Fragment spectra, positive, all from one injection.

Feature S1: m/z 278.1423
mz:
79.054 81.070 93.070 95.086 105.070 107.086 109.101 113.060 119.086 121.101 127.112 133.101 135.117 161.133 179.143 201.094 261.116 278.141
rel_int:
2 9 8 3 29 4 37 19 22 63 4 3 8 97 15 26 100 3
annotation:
- [C6H9+] [C7H9+] - [C8H9+] [C8H11+] [C8H13+] [C6H9O2+] [C9H11+] - [C8H15O+] - [C10H15+] - [C12H19O+ (H5NO3S lost)] [C10H17O2S+ (C2H7NO2 lost)] [C12H21O4S+ (NH3 lost)] [C12H24NO4S+ (precursor)]
Assignment: Ion C12H24NO4S+, likely [M+NH4]+ of C12H20O4S; structure open. RT 324 s.

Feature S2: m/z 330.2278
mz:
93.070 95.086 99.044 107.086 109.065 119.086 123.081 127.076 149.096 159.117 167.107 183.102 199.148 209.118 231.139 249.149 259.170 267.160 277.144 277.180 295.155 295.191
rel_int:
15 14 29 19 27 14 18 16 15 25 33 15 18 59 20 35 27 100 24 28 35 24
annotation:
[C7H9+] [C7H11+] [C5H7O2+] [C8H11+] [C7H9O+] [C9H11+] - [C7H11O2+] [C10H13O+] [C12H15+] [C10H15O2+] [C10H15O3+] [C15H19+] - [C15H19O2+ (C2H13NO3 lost)] [C15H21O3+ (C2H11NO2 lost)] [C17H23O2+ (H9NO3 lost)] [C15H23O4+ (C2H9NO lost)] - [C17H25O3+ (2 H2O + NH3 lost)] - [C17H27O4+ (H2O + NH3 lost)]
Assignment: Ion C17H32NO5+, likely [M+NH4]+ of C17H28O5; structure open. RT 317 s.
Structure candidates for C17H28O5 [M+NH4]+, most likely first: 19% Arteether, CCOC1OC2OC3(C)CCC4C(C)CCC(C1C)C24OO3 | 4% CCOC1OC(OC(C)=O)C23OCCC2C(C)CCC3C1C | 77% not listed

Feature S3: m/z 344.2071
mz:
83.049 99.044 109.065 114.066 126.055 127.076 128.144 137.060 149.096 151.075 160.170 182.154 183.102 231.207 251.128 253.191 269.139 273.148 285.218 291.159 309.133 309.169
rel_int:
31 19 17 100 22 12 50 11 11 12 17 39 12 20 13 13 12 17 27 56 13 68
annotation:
[C5H7O+] [C5H7O2+] [C7H9O+] - - [C7H11O2+] - [C8H9O2+] [C10H13O+] [C9H11O2+] [C9H22NO+] [C11H20NO+] [C10H15O3+] - [C14H19O4+ (C3H11NO2 lost)] - [C14H21O5+ (C3H9NO lost)] [C17H21O3+ (H9NO3 lost)] - [C17H23O4+ (2 H2O + NH3 lost)] - [C17H25O5+ (H2O + NH3 lost)]
Assignment: Composition C17H30NO6+; not identified further. This scan alone may not settle the call. RT 322 s.

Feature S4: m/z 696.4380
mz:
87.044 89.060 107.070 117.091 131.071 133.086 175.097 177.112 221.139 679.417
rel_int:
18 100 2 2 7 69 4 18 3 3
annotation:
[C4H7O2+] [C4H9O2+] - - [C6H11O3+] - - [C8H17O4+] - -
Assignment: [M+NH4]+ of C30H62O16, probably HO-PEG15-OH, OCCOCCOCCOCCOCCOCCOCCOCCOCCOCCOCCOCCOCCOCCOCCO. Likely class: Organooxygen compounds. RT 297 s.
Structure candidates for C30H62O16 [M+NH4]+, most likely first: 89% HO-PEG15-OH, OCCOCCOCCOCCOCCOCCOCCOCCOCCOCCOCCOCCOCCOCCOCCO | 11% not listed

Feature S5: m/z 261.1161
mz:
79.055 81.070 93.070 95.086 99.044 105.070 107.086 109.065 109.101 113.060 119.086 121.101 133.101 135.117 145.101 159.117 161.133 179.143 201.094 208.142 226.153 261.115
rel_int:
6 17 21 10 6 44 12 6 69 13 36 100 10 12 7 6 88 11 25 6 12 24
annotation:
[C6H7+] [C6H9+] [C7H9+] [C7H11+] [C5H7O2+] [C8H9+] [C8H11+] [C7H9O+] [C8H13+] [C6H9O2+] [C9H11+] - - [C10H15+] [C11H13+] [C12H15+] [C12H17+ (H4O4S lost)] [C12H19O+ (H2O3S lost)] [C10H17O2S+ (C2H4O2 lost)] - - [C12H21O4S+ (precursor)]
Assignment: Ion C12H21O4S+, likely [M+H]+ of C12H20O4S; structure open. RT 321 s.

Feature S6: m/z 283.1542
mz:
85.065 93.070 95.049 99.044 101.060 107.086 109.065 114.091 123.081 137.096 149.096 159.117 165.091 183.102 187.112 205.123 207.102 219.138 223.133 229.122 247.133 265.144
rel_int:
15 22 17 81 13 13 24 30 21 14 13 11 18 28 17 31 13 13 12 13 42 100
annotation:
[C5H9O+] [C7H9+] [C6H7O+] [C5H7O2+] [C5H9O2+] [C8H11+] [C7H9O+] - - [C9H13O+] [C10H13O+] [C12H15+] [C10H13O2+] [C10H15O3+] [C13H15O+ (C2H8O4 lost)] [C13H17O2+ (C2H6O3 lost)] [C12H15O3+ (C3H8O2 lost)] [C14H19O2+ (CH2O2 + H2O lost)] [C13H19O3+ (C2H4O2 lost)] [C15H17O2+ (3 H2O lost)] [C15H19O3+ (2 H2O lost)] [C15H21O4+ (H2O lost)]
Assignment: Ion C15H23O5+, likely [M+H]+ of C15H22O5; structure open. RT 288 s.
Structure candidates for C15H22O5 [M+H]+, most likely first: 18% artemisinin, CC1CCC2C(C)C(=O)OC3OC4(C)CCC1C32OO4 | 7% CC1COC2OC3(C)CCC4C(C)C(=O)CC1C24OO3 | 5% CCC1C(=O)OC2OC3(C)CCC4CCCC1C42OO3 | 4% CC1CCC2CC(=O)OC3(C)OC4(C)CCC1C23OO4 | 4% CC12CC3OC4CCC(=O)OC4CC3OC1CCCO2 | 62% not listed

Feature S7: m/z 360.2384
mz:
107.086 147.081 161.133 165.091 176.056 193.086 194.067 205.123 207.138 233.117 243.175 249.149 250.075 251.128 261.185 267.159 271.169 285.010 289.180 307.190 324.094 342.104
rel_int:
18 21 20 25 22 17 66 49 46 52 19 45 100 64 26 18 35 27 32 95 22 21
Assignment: Reads as calcium adduct ion (CaC13H37N4O3Na+). RT 319 s.

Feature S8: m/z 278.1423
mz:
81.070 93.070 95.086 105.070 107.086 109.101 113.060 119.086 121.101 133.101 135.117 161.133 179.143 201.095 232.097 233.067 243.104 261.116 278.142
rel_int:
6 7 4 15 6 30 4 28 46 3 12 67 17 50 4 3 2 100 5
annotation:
[C6H9+] [C7H9+] [C7H11+] [C8H9+] [C8H11+] [C8H13+] - [C9H11+] - - [C10H15+] - [C12H19O+ (H5NO3S lost)] [C10H17O2S+ (C2H7NO2 lost)] - - - [C12H21O4S+ (NH3 lost)] [C12H24NO4S+ (precursor)]
Assignment: Ion C12H24NO4S+, likely [M+NH4]+ of C12H20O4S; structure open. RT 319 s.

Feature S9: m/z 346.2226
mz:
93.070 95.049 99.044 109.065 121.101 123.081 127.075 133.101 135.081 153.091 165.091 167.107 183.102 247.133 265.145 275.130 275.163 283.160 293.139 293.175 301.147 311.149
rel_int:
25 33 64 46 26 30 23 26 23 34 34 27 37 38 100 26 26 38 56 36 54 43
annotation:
[C7H9+] [C6H7O+] [C5H7O2+] [C7H9O+] - - [C7H11O2+] - [C9H11O+] [C9H13O2+] [C10H13O2+] [C10H15O2+] [C10H15O3+] [C15H19O3+ (C2H13NO3 lost)] - - - - - [C17H25O4+ (2 H2O + NH3 lost)] - -
Assignment: Ion C17H32NO6+, likely [M+NH4]+ of C17H28O6; structure open. RT 267 s.

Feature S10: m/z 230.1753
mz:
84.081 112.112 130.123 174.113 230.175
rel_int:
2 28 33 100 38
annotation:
- [C7H14N+] [C7H16NO+] [C8H16NO3+ (C4H8 lost)] [C12H24NO3+ (precursor)]
Assignment: [M+H]+ of C12H23NO3, probably Icaridin, CCC(C)OC(=O)N1CCCCC1CCO. Likely class: Piperidines. RT 279 s.
Structure candidates for C12H23NO3 [M+H]+, most likely first: 81% Icaridin, CCC(C)OC(=O)N1CCCCC1CCO | 19% not listed

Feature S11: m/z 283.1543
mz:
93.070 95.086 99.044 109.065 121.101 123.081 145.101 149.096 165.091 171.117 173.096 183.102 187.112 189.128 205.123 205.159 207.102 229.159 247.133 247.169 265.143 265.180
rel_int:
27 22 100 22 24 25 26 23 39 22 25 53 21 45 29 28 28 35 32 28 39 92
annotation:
[C7H9+] [C7H11+] [C5H7O2+] [C7H9O+] - - [C11H13+] [C10H13O+] [C10H13O2+] [C13H15+] [C12H13O+] [C10H15O3+] [C13H15O+ (C2H8O4 lost)] [C13H17O+ (C2H6O4 lost)] [C13H17O2+ (C2H6O3 lost)] [C14H21O+ (CH2O4 lost)] [C12H15O3+ (C3H8O2 lost)] - [C15H19O3+ (2 H2O lost)] - [C15H21O4+ (H2O lost)] -
Assignment: Ion C15H23O5+, likely [M+H]+ of C15H22O5; structure open. RT 314 s.

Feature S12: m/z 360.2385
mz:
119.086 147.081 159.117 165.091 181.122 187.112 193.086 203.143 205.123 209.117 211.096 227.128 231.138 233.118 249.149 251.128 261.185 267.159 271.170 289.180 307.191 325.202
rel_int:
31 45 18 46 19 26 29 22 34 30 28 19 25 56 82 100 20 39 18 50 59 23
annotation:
[C9H11+] [C10H11O+] [C12H15+] [C10H13O2+] [C11H17O2+] [C13H15O+] [C11H13O3+] - - - - [C12H19O4+] [C15H19O2+] - [C15H21O3+] - [C17H25O2+ (CH9NO4 lost)] [C15H23O4+ (C3H11NO2 lost)] [C18H23O2+ (H11NO4 lost)] [C18H25O3+ (H9NO3 lost)] [C18H27O4+ (2 H2O + NH3 lost)] [C18H29O5+ (H2O + NH3 lost)]
Assignment: Ion C18H34NO6+, likely [M+NH4]+ of C18H30O6; structure open. RT 314 s.

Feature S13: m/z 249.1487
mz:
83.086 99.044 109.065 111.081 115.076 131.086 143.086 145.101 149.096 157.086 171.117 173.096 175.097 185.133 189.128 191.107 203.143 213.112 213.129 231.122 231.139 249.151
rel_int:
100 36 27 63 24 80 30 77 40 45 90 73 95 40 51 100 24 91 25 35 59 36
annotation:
[C6H11+] [C5H7O2+] [C7H9O+] [C7H11O+] [C6H11O2+] [C10H11+] [C11H11+] [C11H13+] [C10H13O+] [C8H13O3+ (C7H8 lost)] [C13H15+ (C2H6O3 lost)] [C12H13O+ (C3H8O2 lost)] - [C14H17+ (CH2O2 + H2O lost)] [C13H17O+ (C2H4O2 lost)] [C12H15O2+ (C3H6O lost)] [C14H19O+ (CH2O2 lost)] - - - [C15H19O2+ (H2O lost)] [C15H21O3+ (precursor)]
Assignment: Ion C15H21O3+, likely [M+H]+ of C15H20O3; structure open. RT 255 s.
Structure candidates, most likely first: 16% Dihydroartemisinin, CC1CCC2C(C)C(O)OC3OC4(C)CCC1C32OO4 as [M+H-2H2O]+ | 9% C=C1C(=O)OC2CC3(C)C(CCC(C)=O)C3CC12 as [M+H]+ | 6% C=C1C(=O)OC2CC(C)C(CCC(C)=O)=CCC12 as [M+H]+ | 69% not listed

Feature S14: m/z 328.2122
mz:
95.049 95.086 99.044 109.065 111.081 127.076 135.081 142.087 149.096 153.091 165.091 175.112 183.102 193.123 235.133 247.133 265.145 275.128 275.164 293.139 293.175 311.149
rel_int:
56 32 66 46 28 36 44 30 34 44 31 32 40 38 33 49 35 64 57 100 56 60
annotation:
[C6H7O+] [C7H11+] [C5H7O2+] [C7H9O+] [C7H11O+] [C7H11O2+] [C9H11O+] - [C10H13O+] [C9H13O2+] [C10H13O2+] [C12H15O+] [C10H15O3+] [C12H17O2+] [C14H19O3+ (C3H11NO2 lost)] [C15H19O3+ (C2H11NO2 lost)] [C15H21O4+ (C2H9NO lost)] - [C17H23O3+ (2 H2O + NH3 lost)] - [C17H25O4+ (H2O + NH3 lost)] -
Assignment: Composition C17H30NO5+; not identified further. RT 318 s.

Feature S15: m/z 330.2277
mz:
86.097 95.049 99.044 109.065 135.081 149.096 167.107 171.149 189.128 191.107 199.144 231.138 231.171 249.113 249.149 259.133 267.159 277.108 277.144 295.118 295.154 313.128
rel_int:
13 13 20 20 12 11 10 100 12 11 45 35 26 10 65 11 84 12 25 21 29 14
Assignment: Tentative composition C17H32NO5+. RT 270 s.

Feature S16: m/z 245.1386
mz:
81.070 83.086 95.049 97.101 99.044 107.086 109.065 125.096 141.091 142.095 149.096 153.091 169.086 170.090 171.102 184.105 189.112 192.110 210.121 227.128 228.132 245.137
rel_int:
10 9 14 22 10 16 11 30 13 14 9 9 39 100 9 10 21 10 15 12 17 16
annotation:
[C6H9+] [C6H11+] [C6H7O+] [C7H13+] [C5H7O2+] [C8H11+] [C7H9O+] [C8H13O+] [C8H13O2+] - [C10H13O+ (C2H8O4 lost)] [C9H13O2+ (C3H8O3 lost)] [C9H13O3+ (C3H8O2 lost)] - [C9H15O3+ (C3H6O2 lost)] - [C9H17O4+ (C3H4O lost)] - - [C12H19O4+ (H2O lost)] - [C12H21O5+ (precursor)]
Assignment: Composition C12H21O5+; not identified further. Another ion of the same compound would help confirm this. RT 307 s.

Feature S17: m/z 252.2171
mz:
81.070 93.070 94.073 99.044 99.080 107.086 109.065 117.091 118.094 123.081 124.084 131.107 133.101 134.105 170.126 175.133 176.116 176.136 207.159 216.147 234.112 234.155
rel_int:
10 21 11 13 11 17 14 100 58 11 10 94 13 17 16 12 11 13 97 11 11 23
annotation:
[C6H9+] [C7H9+] - [C5H7O2+] [C6H11O+] [C8H11+] [C7H9O+] [C6H13O2+] - - - [C7H15O2+] - - - [C9H19O3+ (C3H11NO lost)] - - [C10H23O4+ (C2H7N lost)] - - -
Assignment: Ion C12H30NO4+, likely [M+NH4]+ of C12H26O4; structure open. Likely class: Organooxygen compounds. RT 274 s.

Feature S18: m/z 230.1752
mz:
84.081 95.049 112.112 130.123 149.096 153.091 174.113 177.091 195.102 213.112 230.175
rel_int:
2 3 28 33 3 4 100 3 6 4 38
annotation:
- - [C7H14N+] [C7H16NO+] - - [C8H16NO3+ (C4H8 lost)] - - - [C12H24NO3+ (precursor)]
Assignment: [M+H]+ of C12H23NO3, probably Icaridin, CCC(C)OC(=O)N1CCCCC1CCO. RT 272 s.
Structure candidates for C12H23NO3 [M+H]+, most likely first: 81% Icaridin, CCC(C)OC(=O)N1CCCCC1CCO | 19% not listed

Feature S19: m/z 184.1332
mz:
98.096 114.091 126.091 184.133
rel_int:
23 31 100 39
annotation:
[C6H12N+ (C4H6O2 lost)] [C6H12NO+ (C4H6O lost)] [C7H12NO+ (C3H6O lost)] [C10H18NO2+ (precursor)]
Assignment: Ion C10H18NO2+, likely [M+H]+ of C10H17NO2; structure open. RT 253 s.
Structure candidates for C10H17NO2 [M+H]+, most likely first: 32% 1-(3-oxobutyl)azepan-2-one, CC(=O)CCN1CCCCCC1=O | 68% not listed

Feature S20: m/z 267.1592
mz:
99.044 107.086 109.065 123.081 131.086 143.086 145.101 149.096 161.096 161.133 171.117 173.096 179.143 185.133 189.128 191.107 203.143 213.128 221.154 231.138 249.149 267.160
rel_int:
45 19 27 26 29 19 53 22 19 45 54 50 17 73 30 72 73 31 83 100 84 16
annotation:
[C5H7O2+] [C8H11+] [C7H9O+] - [C10H11+] [C11H11+] [C11H13+] [C10H13O+] [C11H13O+] [C12H17+] [C13H15+ (C2H8O4 lost)] [C12H13O+ (C3H10O3 lost)] [C12H19O+ (C3H4O3 lost)] [C14H17+ (CH6O4 lost)] [C13H17O+ (C2H6O3 lost)] [C12H15O2+ (C3H8O2 lost)] [C14H19O+ (CH2O2 + H2O lost)] [C15H17O+ (3 H2O lost)] [C14H21O2+ (CH2O2 lost)] [C15H19O2+ (2 H2O lost)] [C15H21O3+ (H2O lost)] [C15H23O4+ (precursor)]
Assignment: Composition C15H23O4+; not identified further. This scan alone may not settle the call. RT 254 s.

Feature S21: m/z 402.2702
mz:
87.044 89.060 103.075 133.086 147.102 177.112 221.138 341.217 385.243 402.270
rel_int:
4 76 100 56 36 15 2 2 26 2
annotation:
- [C4H9O2+] [C5H11O2+] - [C7H15O3+] [C8H17O4+] - - [C17H37O9+ (NH3 lost)] [C17H40NO9+ (precursor)]
Assignment: [M+NH4]+ of C17H36O9, probably COCCOCCOCCOCCOCCOCCOCCOCCO. Likely class: Organooxygen compounds. RT 257 s.
Structure candidates for C17H36O9 [M+NH4]+, most likely first: 77% COCCOCCOCCOCCOCCOCCOCCOCCO | 23% not listed

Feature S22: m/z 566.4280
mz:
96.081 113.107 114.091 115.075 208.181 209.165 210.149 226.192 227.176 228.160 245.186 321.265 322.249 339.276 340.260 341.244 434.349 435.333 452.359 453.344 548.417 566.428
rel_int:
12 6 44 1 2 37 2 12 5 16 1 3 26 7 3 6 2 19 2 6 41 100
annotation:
[C6H10N+] [C6H13N2+] [C6H12NO+] - [C12H22N3+] [C12H21N2O+] - [C12H24N3O+] [C12H23N2O2+] [C12H22NO3+] - [C18H33N4O+] [C18H32N3O2+] [C18H35N4O2+] [C18H34N3O3+] [C18H33N2O4+] [C24H44N5O2+] [C24H43N4O3+] [C24H46N5O3+] [C24H45N4O4+] [C30H54N5O4+ (H2O lost)] [C30H56N5O5+ (precursor)]
Assignment: Tentative composition C30H56N5O5+. RT 290 s.

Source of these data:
Source given for the study: environmental samples
Acquired on: Q Exactive
Preparation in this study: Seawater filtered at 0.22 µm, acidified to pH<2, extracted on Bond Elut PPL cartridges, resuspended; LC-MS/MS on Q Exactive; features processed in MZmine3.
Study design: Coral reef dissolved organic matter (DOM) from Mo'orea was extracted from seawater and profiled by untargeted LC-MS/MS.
Material: seawater DOM (PPL extract)
Setting: coral reef, Mo'orea
Method: Q Exactive LC-MS/MS, PPL extract
Title: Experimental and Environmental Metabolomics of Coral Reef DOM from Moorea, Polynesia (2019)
